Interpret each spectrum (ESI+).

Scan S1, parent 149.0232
strong (>30%): 65.0383 [C5H5+ (C3O3 lost)]
medium (5-30%): 107.0663 97.9644 91.0533 83.9371 79.0572 77.0391 [C6H5+ (C2O3 lost)] 74.0134 68.9522 66.0467 63.0228 [C5H3+ (C3H2O3 lost)] 52.0248 51.0219 [C4H3+ (C4H2O3 lost)]
weak (<5%): 108.9056 92.0477 78.0454 67.0276 65.0665 62.9825 57.9327 53.0380 50.0139
ID: The ion is C8H5O3+. A better scan would help confirm this. Observed at 13.0 min.

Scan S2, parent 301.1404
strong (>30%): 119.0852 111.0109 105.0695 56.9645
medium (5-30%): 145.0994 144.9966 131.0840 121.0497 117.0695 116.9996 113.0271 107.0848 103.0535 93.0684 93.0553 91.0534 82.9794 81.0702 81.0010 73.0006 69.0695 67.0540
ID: Best ion formula, uncertain: C16H22NaO4+. Observed at 13.0 min.

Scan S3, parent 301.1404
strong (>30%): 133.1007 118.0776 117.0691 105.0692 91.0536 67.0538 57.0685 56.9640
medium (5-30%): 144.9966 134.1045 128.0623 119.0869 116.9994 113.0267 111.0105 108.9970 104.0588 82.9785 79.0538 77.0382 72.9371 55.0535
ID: Best ion formula, uncertain: C16H22NaO4+. Observed at 13.1 min.

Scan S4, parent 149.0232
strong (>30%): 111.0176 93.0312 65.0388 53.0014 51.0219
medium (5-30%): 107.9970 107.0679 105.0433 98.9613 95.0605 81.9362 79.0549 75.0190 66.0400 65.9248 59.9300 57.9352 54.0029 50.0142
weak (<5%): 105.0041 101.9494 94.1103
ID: The ion is C8H5O3+. Some main peaks are unassigned, so the spectrum may be mixed. Observed at 13.1 min.

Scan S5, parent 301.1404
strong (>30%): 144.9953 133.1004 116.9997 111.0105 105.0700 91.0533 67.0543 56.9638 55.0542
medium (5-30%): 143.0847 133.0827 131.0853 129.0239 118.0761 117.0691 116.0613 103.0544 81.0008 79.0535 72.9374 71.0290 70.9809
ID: Best ion formula, uncertain: C16H22NaO4+. Observed at 13.1 min.

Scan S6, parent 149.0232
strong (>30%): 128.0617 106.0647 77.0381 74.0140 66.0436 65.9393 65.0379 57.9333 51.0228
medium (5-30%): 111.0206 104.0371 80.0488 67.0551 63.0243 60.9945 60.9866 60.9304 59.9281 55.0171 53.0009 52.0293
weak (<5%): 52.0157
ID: The ion is C8H5O3+. Observed at 13.1 min.

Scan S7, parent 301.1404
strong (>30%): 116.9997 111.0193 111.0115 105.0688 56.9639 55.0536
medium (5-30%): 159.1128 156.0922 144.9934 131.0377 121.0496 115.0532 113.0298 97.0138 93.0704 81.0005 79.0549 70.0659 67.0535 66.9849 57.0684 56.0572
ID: By mass alone: 159.1128 C7H15N2O2+, 93.0704 C7H9+, 67.0535 C5H7+, 55.0536 C4H7+. Observed at 13.2 min.

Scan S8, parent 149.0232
strong (>30%): 65.0386 [C5H5+ (C3O3 lost)] 57.9342 51.0226 [C4H3+ (C4H2O3 lost)]
medium (5-30%): 131.0529 108.9022 95.9169 93.0298 91.0555 79.0536 77.0392 [C6H5+ (C2O3 lost)] 68.0306 67.0535 66.0439 55.0544 53.0393 50.0144 [C4H2+•]
weak (<5%): 98.0137 81.0515 79.0810 68.9538 68.0019 63.0682
ID: The ion is C8H5O3+. A better scan would help confirm this. Observed at 13.2 min.

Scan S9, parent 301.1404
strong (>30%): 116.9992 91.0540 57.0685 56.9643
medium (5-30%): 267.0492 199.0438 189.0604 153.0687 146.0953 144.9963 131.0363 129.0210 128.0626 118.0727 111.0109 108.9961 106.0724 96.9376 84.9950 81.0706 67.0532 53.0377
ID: Best ion formula, uncertain: C16H22NaO4+. Some main peaks are unassigned, so the spectrum may be mixed. Observed at 13.3 min.

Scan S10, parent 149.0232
strong (>30%): 65.0382 [C5H5+ (C3O3 lost)] 51.0230 [C4H3+ (C4H2O3 lost)]
medium (5-30%): 143.0288 113.9636 106.0660 105.0465 91.0261 79.0522 77.0375 [C6H5+ (C2O3 lost)] 75.0224 68.9501 68.0312 64.0253 62.9820 57.9337 53.0022 [C3HO+ (C5H4O2 lost)] 52.0250 51.9405 50.0140
weak (<5%): 112.0138 108.0676 63.0212
ID: The ion is C8H5O3+. A better scan would help confirm this. Observed at 13.3 min.

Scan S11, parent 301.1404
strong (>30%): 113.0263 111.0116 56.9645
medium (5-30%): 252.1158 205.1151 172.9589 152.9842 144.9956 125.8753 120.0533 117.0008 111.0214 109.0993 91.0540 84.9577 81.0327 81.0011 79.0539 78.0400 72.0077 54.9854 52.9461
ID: Best ion formula, uncertain: C16H22NaO4+. A better scan would help confirm this. Some main peaks are unassigned, so the spectrum may be mixed. Observed at 13.3 min.

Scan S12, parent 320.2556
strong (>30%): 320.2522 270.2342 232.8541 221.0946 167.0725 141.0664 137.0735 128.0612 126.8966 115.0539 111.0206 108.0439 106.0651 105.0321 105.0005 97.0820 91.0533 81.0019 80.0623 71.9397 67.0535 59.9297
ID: By mass alone: 115.0539 C9H7+, 106.0651 C7H8N+, 91.0533 C7H7+, 67.0535 C5H7+. Commonly read as 91.0533 (benzyl or tropylium), though other structures fit. Observed at 13.4 min.

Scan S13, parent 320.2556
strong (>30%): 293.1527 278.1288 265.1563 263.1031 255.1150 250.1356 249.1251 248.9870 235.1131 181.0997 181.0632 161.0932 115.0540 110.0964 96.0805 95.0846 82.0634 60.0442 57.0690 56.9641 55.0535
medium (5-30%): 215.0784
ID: The ion is C18H35NNaO2+. Another ion of the same compound would help confirm this. Some main peaks are unassigned, so the spectrum may be mixed. Observed at 13.4 min.

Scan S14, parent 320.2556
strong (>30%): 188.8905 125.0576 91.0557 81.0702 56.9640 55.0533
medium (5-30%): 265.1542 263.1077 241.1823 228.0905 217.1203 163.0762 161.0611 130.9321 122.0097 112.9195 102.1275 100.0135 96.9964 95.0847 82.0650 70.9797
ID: The ion is C18H35NNaO2+. Another ion of the same compound would help confirm this. Some main peaks are unassigned, so the spectrum may be mixed. Observed at 13.5 min.

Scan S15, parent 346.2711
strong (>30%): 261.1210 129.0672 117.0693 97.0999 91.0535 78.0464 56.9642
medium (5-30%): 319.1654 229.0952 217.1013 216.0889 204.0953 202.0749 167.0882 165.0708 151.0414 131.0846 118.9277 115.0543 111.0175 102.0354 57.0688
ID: The ion is C20H37NNaO2+. Another ion of the same compound would help confirm this. Observed at 13.9 min.

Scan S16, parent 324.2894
strong (>30%): 60.0440 [C2H6NO+] 55.0537 [C4H7+]
medium (5-30%): 95.0846 [C7H11+] 83.0496 [C5H7O+] 81.0698 [C6H9+] 79.0541 [C6H7+] 72.0440 [C3H6NO+] 69.0703 [C5H9+] 67.0543 [C5H7+] 57.0696 [C4H9+] 55.0171 [C3H3O+]
weak (<5%): 97.0651 [C6H9O+] 96.0880 93.0687 [C7H9+] 91.0541 [C7H7+] 83.0858 [C6H11+] 77.0384 75.0263 65.0381 58.0725 58.0650 56.0560
ID: Likely formula C20H37NO2 ([M+H]+, ion C20H38NO2+). Observed at 13.9 min.

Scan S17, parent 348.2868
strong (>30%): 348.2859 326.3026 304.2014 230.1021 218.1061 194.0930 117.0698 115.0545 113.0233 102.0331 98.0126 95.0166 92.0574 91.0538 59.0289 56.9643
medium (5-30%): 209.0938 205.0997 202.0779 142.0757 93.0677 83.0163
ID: The ion is C20H39NNaO2+. Another ion of the same compound would help confirm this. Some main peaks are unassigned, so the spectrum may be mixed. Observed at 14.1 min.

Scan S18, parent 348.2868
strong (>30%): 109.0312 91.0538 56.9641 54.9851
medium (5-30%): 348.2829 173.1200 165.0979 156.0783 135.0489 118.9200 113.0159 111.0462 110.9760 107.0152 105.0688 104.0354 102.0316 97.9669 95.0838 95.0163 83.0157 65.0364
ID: The ion is C20H39NNaO2+. Another ion of the same compound would help confirm this. Some main peaks are unassigned, so the spectrum may be mixed. Observed at 14.2 min.

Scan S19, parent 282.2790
strong (>30%): 99.0672 82.0651 [C5H8N+] 55.0538 [C4H7+]
medium (5-30%): 112.0750 [C6H10NO+ (C12H26 lost)] 108.0800 [C7H10N+ (C11H26O lost)] 98.0590 [C5H8NO+ (C13H28 lost)] 96.0819 91.0537 [C7H7+ (C11H29NO lost)] 84.0440 [C4H6NO+ (C14H30 lost)] 81.0698 [C6H9+] 81.0570 80.0489 [C5H6N+] 77.0387 [C6H5+] 70.0656 [C4H8N+] 69.0697 [C5H9+] 68.0490 [C4H6N+] 67.0541 [C5H7+] 57.0691 [C4H9+] 56.0487 [C3H6N+]
weak (<5%): 83.0708 79.0538 [C6H7+] 60.0436 [C2H6NO+]
ID: Likely formula C18H35NO ([M+H]+, ion C18H36NO+). Observed at 14.3 min.

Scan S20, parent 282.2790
strong (>30%): 99.0675 98.0595 [C5H8NO+ (C13H28 lost)] 82.0651 [C5H8N+] 67.0537 [C5H7+] 57.0695 [C4H9+] 56.0502 [C3H6N+] 55.0537 [C4H7+]
medium (5-30%): 112.0748 [C6H10NO+ (C12H26 lost)] 96.0816 [C6H10N+ (C12H26O lost)] 95.0858 [C7H11+ (C11H25NO lost)] 94.0638 91.0536 [C7H7+ (C11H29NO lost)] 84.0441 [C4H6NO+ (C14H30 lost)] 83.0844 [C6H11+ (C12H25NO lost)] 83.0714 81.0693 [C6H9+] 79.0537 [C6H7+] 69.0697 [C5H9+] 68.0487 [C4H6N+] 67.0410 65.0388 [C5H5+] 55.0180 [C3H3O+]
ID: Likely formula C18H35NO ([M+H]+, ion C18H36NO+). Observed at 14.3 min.

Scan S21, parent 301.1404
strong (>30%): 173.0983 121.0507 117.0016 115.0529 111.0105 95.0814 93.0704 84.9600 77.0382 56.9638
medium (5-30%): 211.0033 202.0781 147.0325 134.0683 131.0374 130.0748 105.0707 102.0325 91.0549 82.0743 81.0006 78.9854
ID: Best ion formula, uncertain: C16H22NaO4+. Some main peaks are unassigned, so the spectrum may be mixed. Observed at 14.4 min.

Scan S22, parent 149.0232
strong (>30%): 77.0379 [C6H5+ (C2O3 lost)] 65.0383 [C5H5+ (C3O3 lost)] 57.9335 51.0224 [C4H3+ (C4H2O3 lost)]
medium (5-30%): 107.0710 98.9611 90.9031 79.0543 70.0120 63.0217 59.9301 53.0008 51.9404
weak (<5%): 146.1275 124.9616 108.0798 92.0471 80.9066 79.0830 66.0406 55.0424 53.0364
ID: The ion is C8H5O3+. A better scan would help confirm this. Observed at 14.4 min.

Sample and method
Listed for the study as a whole: bacterial community associated with wheatgrass, Agropyron cristatum
Mass spectrometer: Agilent iFunnel 6550 Q-ToF LC/MS System
Study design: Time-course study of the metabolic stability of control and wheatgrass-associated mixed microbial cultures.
Run details: material: mixed microbial culture
Project: Metabolic output from Wheatgrass Mixed Microbial Culture
Tags: stability, MMC
